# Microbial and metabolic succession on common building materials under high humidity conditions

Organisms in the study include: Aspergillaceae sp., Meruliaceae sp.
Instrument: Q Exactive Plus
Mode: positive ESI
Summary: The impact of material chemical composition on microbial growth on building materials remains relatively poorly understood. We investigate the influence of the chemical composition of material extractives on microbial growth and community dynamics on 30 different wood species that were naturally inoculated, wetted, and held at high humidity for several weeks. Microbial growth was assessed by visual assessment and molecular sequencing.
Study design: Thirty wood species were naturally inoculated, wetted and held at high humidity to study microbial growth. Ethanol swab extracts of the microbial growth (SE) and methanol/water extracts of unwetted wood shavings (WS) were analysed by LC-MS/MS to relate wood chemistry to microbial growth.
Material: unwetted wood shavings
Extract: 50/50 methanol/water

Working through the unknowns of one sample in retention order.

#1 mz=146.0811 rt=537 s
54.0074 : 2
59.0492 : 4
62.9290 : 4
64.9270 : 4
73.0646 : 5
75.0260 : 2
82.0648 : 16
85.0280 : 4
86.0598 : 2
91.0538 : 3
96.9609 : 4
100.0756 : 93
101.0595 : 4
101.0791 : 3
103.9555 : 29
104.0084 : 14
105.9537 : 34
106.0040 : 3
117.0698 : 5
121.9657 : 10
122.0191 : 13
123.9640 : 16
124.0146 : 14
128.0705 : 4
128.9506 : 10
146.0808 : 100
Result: Ion C6H12NO3+, likely [M+H]+ of C6H11NO3; structure open.

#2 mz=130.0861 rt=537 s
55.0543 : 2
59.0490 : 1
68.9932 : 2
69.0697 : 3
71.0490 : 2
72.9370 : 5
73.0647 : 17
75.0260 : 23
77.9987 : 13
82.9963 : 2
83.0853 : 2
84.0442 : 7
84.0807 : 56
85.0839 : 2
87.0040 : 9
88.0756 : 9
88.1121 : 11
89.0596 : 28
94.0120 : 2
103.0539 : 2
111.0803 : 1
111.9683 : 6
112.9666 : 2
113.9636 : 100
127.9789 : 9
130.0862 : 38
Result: Ion C6H12NO2+, likely [M+H]+ of C6H11NO2; structure open.

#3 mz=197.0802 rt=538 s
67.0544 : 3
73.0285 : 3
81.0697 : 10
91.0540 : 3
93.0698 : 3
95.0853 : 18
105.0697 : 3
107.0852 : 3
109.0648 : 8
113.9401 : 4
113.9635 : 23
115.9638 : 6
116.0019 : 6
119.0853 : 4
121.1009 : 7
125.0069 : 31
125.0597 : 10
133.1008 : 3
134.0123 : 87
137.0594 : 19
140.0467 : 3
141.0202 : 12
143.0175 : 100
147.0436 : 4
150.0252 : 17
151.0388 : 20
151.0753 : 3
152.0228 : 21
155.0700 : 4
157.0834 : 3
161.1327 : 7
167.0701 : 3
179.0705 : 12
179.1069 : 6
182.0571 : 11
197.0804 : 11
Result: Ion C10H13O4+, likely [M+H]+ of C10H12O4; structure open. Much of the strong signal is not assigned to this ion.

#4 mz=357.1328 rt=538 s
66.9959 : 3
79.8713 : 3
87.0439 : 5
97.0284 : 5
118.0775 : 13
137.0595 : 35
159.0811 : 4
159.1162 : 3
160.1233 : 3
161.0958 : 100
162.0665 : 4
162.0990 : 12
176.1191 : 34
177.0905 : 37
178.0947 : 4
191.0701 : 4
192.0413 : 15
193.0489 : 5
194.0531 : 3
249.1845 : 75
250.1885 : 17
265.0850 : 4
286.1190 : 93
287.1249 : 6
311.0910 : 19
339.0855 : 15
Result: Ion C20H21O6+, likely [M+H]+ of C20H20O6; structure open. (p = 0.77).
Peak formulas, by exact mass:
87.0439 = C4H7O2+
97.0284 = C5H5O2+
118.0775 = C9H10+•
137.0595 = C8H9O2+
161.0958 = C11H13O+
176.1191 = C12H16O+•
177.0905 = C11H13O2+
192.0413 = C10H8O4+•
193.0489 = C10H9O4+
265.0850 = C17H13O3+ loss of C3H8O3
286.1190 = C17H18O4+•
311.0910 = C18H15O5+ loss of C2H6O
Structure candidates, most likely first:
Conidendrin, COc1cc(C2c3cc(O)c(OC)cc3CC3C(=O)OCC32)ccc1O as [M+H]+ 0.40
Acutissimalignan b, COc1cc(C=C2C(=O)OCC2Cc2ccc(O)c(OC)c2)ccc1O as [M+H]+ 0.06
Hydroxymatairesinol, COc1cc(CC2C(=O)OCC2C(O)c2ccc(O)c(OC)c2)ccc1O as [M+H-H2O]+ 0.05
Pluviatolide, COc1cc(CC2C(=O)OCC2Cc2ccc3c(c2)OCO3)ccc1O as [M+H]+ 0.04
Balanophonin, COc1cc(C2Oc3c(OC)cc(C=CC=O)cc3C2CO)ccc1O as [M+H]+ 0.03
something else 0.42

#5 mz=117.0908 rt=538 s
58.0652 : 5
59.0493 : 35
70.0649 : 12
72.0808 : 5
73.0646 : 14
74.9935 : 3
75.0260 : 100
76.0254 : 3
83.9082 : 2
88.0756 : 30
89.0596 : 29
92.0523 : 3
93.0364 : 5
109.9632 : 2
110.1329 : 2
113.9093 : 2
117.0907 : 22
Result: Losses from the precursor: C2H4 to 89.0596. Low-mass fragments fit 89.0596 C4H9O2+, 88.0756 C4H10NO+, 70.0649 C4H8N+, 59.0493 C3H7O+, 58.0652 C3H8N+. Commonly read as 89.0596 (polyethylene glycol unit), though other structures fit. No confident formula. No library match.

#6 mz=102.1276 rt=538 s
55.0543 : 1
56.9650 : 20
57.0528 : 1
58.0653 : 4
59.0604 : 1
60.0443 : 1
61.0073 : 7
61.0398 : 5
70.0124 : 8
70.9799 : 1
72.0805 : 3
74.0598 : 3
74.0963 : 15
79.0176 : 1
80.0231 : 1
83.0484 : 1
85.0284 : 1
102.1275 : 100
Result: Ion formula C6H16N+; adduct and structure open.

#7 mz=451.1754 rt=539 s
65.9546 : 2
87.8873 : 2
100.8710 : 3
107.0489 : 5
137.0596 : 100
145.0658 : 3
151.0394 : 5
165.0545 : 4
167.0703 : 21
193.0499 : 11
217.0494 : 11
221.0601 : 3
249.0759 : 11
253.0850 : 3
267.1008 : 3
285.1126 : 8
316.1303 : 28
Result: Ion C26H27O7+, likely [M+H]+ of C26H26O7; structure open. A better scan would help confirm this. (p = 0.74).
Peak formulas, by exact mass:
107.0489 = C7H7O+
137.0596 = C8H9O2+
151.0394 = C8H7O3+
167.0703 = C9H11O3+
193.0499 = C10H9O4+
217.0494 = C12H9O4+
249.0759 = C13H13O5+
285.1126 = C17H17O4+
316.1303 = C18H20O5+•
Structure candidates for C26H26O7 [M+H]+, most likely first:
COc1cc(C2Oc3cc(OCCO)c4c(c3CC2O)CCc2cc(O)ccc2-4)ccc1O 0.40
something else 0.60

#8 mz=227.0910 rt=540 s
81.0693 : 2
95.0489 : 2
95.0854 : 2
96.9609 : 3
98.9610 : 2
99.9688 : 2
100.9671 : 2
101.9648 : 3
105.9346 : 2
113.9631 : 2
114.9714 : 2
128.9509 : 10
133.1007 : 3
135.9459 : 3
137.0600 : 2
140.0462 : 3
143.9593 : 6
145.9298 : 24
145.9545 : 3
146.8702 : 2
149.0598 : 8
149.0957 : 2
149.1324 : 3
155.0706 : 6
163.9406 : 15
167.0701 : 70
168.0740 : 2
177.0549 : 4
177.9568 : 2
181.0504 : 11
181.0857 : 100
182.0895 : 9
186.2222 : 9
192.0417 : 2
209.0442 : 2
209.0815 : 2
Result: Ion C11H15O5+, likely [M+H]+ of C11H14O5; structure open. (p = 0.79).
Peak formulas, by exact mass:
149.0598 = C9H9O2+ loss of C2H6O3
155.0706 = C8H11O3+ loss of C3H4O2
167.0701 = C9H11O3+ loss of C2H4O2
181.0504 = C9H9O4+ loss of C2H6O
181.0857 = C10H13O3+ loss of CH2O2

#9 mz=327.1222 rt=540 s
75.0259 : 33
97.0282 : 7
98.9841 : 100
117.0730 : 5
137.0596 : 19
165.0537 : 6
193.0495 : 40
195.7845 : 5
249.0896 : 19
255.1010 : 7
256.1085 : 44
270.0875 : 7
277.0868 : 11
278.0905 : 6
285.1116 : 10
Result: Tentative composition C19H19O5+. (p = 0.69).
Peak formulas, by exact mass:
97.0282 = C5H5O2+
137.0596 = C8H9O2+
165.0537 = C9H9O3+
193.0495 = C10H9O4+
249.0896 = C17H13O2+ loss of C2H6O3
255.1010 = C16H15O3+ loss of C3H4O2
256.1085 = C16H16O3+•
277.0868 = C18H13O3+ loss of CH6O2
285.1116 = C17H17O4+ loss of C2H2O

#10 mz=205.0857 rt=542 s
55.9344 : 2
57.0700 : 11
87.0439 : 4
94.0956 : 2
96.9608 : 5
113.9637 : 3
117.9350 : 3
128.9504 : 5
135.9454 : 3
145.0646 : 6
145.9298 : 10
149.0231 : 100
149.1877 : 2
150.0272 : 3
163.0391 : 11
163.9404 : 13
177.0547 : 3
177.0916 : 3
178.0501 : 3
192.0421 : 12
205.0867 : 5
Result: Ion formula C12H13O3+; adduct and structure open. (p = 0.96).
Peak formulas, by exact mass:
57.0700 = C4H9+
145.0646 = C10H9O+ loss of C2H4O2
149.0231 = C8H5O3+ loss of C4H8
163.0391 = C9H7O3+ loss of C3H6
205.0867 = C12H13O3+ precursor
Structure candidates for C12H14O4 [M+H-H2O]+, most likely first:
Diethyl phthalate, CCOC(=O)c1ccccc1C(=O)OCC 0.30
Monobutyl phthalate, CCCCOC(=O)c1ccccc1C(=O)O 0.07
something else 0.63

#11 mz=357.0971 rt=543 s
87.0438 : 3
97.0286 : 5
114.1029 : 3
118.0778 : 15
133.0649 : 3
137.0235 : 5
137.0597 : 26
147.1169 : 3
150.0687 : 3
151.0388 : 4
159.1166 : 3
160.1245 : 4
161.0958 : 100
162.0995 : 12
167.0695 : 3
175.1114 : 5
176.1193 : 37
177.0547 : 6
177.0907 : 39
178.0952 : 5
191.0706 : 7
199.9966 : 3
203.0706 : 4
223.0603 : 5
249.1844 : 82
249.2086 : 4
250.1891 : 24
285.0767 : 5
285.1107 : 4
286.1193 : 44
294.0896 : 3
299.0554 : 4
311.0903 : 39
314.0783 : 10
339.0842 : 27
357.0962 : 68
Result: Ion C19H17O7+, likely [M+H]+ of C19H16O7; structure open. (p = 0.85).
Peak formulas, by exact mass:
97.0286 = C5H5O2+
118.0778 = C9H10+•
137.0235 = C7H5O3+
137.0597 = C8H9O2+
161.0958 = C11H13O+
177.0547 = C10H9O3+
177.0907 = C11H13O2+
191.0706 = C11H11O3+
203.0706 = C12H11O3+
223.0603 = C11H11O5+
285.0767 = C16H13O5+ loss of C3H4O2
285.1107 = C17H17O4+ loss of C2O3
299.0554 = C16H11O6+ loss of C3H6O
311.0903 = C18H15O5+ loss of CH2O2
314.0783 = C17H14O6+•
339.0842 = C19H15O6+ loss of H2O
357.0962 = C19H17O7+ precursor

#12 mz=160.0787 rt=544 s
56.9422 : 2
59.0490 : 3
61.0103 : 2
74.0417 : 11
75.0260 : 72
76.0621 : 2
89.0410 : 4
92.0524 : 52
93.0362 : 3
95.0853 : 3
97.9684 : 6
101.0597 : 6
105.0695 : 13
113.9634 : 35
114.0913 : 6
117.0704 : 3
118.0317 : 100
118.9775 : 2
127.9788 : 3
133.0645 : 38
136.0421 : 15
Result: Tentative composition C7H14NOS+. (p = 0.57).
Peak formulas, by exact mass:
75.0260 = C3H7S+ loss of C4H7NO
89.0410 = C4H9S+ loss of C3H5NO
92.0524 = C3H10NS+ loss of C4H4O
114.0913 = C6H12NO+ loss of CH2S
118.0317 = C4H8NOS+ loss of C3H6

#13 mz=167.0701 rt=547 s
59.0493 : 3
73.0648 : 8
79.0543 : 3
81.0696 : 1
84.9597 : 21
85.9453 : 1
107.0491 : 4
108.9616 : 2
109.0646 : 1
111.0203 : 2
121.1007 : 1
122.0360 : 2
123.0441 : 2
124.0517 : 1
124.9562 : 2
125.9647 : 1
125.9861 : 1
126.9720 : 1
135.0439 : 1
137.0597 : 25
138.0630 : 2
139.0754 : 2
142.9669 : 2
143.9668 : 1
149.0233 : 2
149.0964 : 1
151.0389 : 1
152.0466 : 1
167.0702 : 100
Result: Ion C9H11O3+, likely [M+H]+ of C9H10O3; structure open. (p = 0.85).
Peak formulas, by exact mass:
59.0493 = C3H7O+
79.0543 = C6H7+ loss of C3H4O3
107.0491 = C7H7O+ loss of C2H4O2
109.0646 = C7H9O+ loss of C2H2O2
123.0441 = C7H7O2+ loss of C2H4O
137.0597 = C8H9O2+ loss of CH2O
139.0754 = C8H11O2+ loss of CO
167.0702 = C9H11O3+ precursor

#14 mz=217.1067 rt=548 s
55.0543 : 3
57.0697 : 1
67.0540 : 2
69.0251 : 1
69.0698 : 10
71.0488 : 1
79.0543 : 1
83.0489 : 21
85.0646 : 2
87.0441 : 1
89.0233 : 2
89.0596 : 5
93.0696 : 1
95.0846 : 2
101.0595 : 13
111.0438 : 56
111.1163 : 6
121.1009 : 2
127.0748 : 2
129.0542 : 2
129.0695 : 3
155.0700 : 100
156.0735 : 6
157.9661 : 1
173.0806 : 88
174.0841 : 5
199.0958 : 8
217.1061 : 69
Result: Tentatively Lactone G (AA-DEG), O=C1CCCCC(=O)OCCOCCO1 (C10H16O5, [M+H]+). (p = 0.62).
Peak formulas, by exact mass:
69.0698 = C5H9+
83.0489 = C5H7O+
89.0596 = C4H9O2+
101.0595 = C5H9O2+
111.0438 = C6H7O2+
111.1163 = C8H15+
155.0700 = C8H11O3+ loss of C2H6O2
173.0806 = C8H13O4+ loss of C2H4O
199.0958 = C10H15O4+ loss of H2O
217.1061 = C10H17O5+ precursor
Structure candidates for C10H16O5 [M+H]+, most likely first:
Lactone G (AA-DEG), O=C1CCCCC(=O)OCCOCCO1 0.62
something else 0.38

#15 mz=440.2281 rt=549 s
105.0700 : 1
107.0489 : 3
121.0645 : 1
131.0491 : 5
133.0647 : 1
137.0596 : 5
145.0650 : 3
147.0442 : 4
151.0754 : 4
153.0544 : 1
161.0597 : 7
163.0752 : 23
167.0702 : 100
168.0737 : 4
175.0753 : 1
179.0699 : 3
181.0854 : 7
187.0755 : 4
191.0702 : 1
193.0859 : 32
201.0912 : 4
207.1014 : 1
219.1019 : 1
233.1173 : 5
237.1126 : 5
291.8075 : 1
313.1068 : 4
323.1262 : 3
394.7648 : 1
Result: Tentatively 5,5'-Dimethoxysecoisolariciresinol, COc1cc(CC(CO)C(CO)Cc2cc(OC)c(O)c(OC)c2)cc(OC)c1O (C22H30O8, [M+NH4]+). Likely class: Dibenzylbutane lignans. (p = 0.53).
Peak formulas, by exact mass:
131.0491 = C9H7O+
137.0596 = C8H9O2+
147.0442 = C9H7O2+
151.0754 = C9H11O2+
161.0597 = C10H9O2+
163.0752 = C10H11O2+
167.0702 = C9H11O3+
181.0854 = C10H13O3+
187.0755 = C12H11O2+
193.0859 = C11H13O3+
233.1173 = C14H17O3+
237.1126 = C13H17O4+
Structure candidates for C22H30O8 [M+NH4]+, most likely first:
5,5'-Dimethoxysecoisolariciresinol, COc1cc(CC(CO)C(CO)Cc2cc(OC)c(O)c(OC)c2)cc(OC)c1O 0.53
something else 0.47

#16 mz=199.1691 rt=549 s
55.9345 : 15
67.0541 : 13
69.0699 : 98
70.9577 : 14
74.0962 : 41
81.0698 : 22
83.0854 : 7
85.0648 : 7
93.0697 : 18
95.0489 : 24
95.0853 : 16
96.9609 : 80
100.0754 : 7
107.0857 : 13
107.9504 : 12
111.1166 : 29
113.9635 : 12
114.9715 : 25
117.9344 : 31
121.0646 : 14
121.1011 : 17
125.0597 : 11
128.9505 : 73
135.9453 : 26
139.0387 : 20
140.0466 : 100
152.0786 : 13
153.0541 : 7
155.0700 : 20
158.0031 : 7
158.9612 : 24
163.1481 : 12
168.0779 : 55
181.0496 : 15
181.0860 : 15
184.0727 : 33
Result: Losses from the precursor: 2 H2O to 163.1481. Low-mass fragments fit 111.1166 C8H15+, 95.0853 C7H11+, 83.0854 C6H11+, 81.0698 C6H9+, 69.0699 C5H9+, 67.0541 C5H7+. No confident formula. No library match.
